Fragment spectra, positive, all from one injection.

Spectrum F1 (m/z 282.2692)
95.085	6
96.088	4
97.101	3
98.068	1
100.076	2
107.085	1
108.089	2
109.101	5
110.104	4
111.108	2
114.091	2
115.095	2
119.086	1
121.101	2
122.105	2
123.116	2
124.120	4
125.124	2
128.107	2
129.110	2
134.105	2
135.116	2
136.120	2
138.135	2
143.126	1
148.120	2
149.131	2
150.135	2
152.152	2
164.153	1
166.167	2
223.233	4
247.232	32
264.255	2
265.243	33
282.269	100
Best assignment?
Precursor loses NH3 to 265.243, H2O + NH3 to 247.232. Ion formula probably C18H34NO+. The selected precursor is its M+2 isotope peak. Eluted at 20.4 min.

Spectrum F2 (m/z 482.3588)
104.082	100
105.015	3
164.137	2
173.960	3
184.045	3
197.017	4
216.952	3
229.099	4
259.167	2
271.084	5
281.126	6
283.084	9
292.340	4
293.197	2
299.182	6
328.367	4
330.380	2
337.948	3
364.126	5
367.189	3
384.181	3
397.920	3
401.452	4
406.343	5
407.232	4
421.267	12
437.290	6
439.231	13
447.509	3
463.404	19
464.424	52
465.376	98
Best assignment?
Ion formula C24H53NO6P+; adduct and structure open. A better scan would help confirm this. Eluted at 20.2 min.

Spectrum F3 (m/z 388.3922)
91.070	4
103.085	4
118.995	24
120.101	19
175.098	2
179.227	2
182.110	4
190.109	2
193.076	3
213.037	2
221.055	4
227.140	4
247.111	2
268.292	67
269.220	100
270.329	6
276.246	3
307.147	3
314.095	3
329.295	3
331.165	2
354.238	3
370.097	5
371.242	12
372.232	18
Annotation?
Ion formula probably C27H50N+. Some main peaks are unassigned, so the spectrum may be mixed. Eluted at 21.7 min.

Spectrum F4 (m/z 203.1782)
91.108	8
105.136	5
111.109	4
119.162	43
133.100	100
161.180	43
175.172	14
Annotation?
Ion formula C15H23+; adduct and structure open. A better scan would help confirm this. Eluted at 20.6 min.

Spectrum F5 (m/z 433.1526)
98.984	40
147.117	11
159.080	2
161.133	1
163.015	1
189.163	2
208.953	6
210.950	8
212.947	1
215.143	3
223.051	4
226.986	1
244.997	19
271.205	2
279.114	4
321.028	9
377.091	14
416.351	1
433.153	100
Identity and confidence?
Precursor loses C4H8 to 377.091. By mass alone: 147.117 C11H15+. Eluted at 21.7 min.

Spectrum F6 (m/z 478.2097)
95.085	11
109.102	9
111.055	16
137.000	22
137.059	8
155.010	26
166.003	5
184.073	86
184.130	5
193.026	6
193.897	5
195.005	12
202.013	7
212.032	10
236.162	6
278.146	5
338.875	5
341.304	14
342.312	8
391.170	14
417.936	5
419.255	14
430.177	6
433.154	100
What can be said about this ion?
Precursor loses C2H7N to 433.154. By mass alone: 111.055 C5H7N2O+, 109.102 C8H13+, 95.085 C7H11+. Eluted at 20.1 min.

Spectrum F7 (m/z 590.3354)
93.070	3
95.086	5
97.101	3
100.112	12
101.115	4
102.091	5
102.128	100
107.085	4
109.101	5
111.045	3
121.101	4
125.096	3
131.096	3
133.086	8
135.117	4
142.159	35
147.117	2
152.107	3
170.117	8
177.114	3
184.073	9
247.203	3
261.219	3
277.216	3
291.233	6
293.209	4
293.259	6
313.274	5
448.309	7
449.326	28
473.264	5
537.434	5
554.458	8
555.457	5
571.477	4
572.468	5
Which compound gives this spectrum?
By mass alone: 142.159 C9H20N+, 133.086 C6H13O3+, 102.128 C6H16N+, 100.112 C6H14N+, 95.086 C7H11+. Eluted at 20.2 min.

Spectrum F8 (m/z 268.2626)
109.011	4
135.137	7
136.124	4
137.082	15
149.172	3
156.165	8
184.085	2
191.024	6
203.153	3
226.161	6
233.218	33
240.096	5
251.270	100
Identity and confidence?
Ion formula C17H34NO+; adduct and structure open. A better scan would help confirm this. Some main peaks are unassigned, so the spectrum may be mixed. Eluted at 21.6 min.

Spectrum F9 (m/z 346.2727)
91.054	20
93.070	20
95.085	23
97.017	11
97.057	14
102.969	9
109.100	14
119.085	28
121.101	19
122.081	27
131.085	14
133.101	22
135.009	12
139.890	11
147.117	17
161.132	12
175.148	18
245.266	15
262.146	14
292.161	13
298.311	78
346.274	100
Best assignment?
Ion formula probably C22H36NO2+. Confidence 0.74. Eluted at 19.8 min.

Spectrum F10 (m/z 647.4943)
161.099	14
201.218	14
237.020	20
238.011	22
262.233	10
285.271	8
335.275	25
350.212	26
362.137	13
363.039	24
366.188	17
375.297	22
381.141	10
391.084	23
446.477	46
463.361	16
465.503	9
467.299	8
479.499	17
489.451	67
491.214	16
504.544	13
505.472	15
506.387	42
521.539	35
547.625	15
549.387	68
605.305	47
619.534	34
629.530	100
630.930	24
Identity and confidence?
Ion formula probably C36H68N2NaO6+. A better scan would help confirm this. Eluted at 21.4 min.

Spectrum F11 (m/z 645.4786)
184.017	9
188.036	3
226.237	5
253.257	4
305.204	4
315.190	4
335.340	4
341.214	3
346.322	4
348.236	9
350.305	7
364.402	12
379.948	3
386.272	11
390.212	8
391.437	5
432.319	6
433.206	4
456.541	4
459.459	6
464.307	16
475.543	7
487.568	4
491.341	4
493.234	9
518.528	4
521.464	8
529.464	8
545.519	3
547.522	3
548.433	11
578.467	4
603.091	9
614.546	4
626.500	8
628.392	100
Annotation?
Ion formula probably C36H66N2NaO6+. A better scan would help confirm this. Eluted at 21.3 min.

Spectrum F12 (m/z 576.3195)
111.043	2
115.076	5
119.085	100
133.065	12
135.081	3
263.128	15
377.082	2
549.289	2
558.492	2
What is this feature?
By mass alone: 119.085 C9H11+. Formula candidates: C24H50NO14+ (score 0.35, explains 71%). Eluted at 19.9 min.

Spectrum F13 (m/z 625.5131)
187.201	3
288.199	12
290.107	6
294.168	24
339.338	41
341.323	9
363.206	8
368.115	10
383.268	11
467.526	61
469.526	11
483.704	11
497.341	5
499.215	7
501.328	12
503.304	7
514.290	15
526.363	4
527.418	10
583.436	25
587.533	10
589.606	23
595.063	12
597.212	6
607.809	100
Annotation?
Ion formula C36H69N2O6+; adduct and structure open. A better scan would help confirm this. Eluted at 20.3 min.

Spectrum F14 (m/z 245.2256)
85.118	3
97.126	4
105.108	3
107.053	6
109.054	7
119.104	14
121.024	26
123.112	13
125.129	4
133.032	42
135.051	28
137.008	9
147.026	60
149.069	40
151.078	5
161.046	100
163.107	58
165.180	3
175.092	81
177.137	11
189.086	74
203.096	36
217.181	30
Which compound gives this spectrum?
Ion formula C18H29+; adduct and structure open. A better scan would help confirm this. Some main peaks are unassigned, so the spectrum may be mixed. Eluted at 21.5 min.

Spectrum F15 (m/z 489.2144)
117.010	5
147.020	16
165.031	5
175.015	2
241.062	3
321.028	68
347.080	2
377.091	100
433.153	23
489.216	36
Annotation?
Precursor loses C4H8 to 433.153. Formula candidates: C23H39O7P2+ (score 0.37, explains 100%); C28H35NaO4P+ (score 0.09, explains 100%). Eluted at 19.8 min.

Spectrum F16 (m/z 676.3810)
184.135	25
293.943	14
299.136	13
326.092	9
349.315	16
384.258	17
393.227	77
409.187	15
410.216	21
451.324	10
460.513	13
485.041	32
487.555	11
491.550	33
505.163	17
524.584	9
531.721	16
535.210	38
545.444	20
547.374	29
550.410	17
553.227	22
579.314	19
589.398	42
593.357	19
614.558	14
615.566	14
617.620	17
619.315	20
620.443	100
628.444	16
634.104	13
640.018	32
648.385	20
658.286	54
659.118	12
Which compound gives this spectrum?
Ion formula probably C33H59NO11P+. A better scan would help confirm this. Eluted at 21.1 min.

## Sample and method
Organism: Mus musculus
Acquired on: LTQ Orbitrap Velos
Extract: MPLEx chloroform/methanol, lipid phase
Time: 6 days
Strain: C57BL/6J
Method: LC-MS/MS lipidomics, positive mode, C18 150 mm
Treatment: West Nile virus E218A mutant
Material: brain cortex
Study: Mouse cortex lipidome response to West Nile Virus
Tags: omics, lipidomics, WNV
Accession: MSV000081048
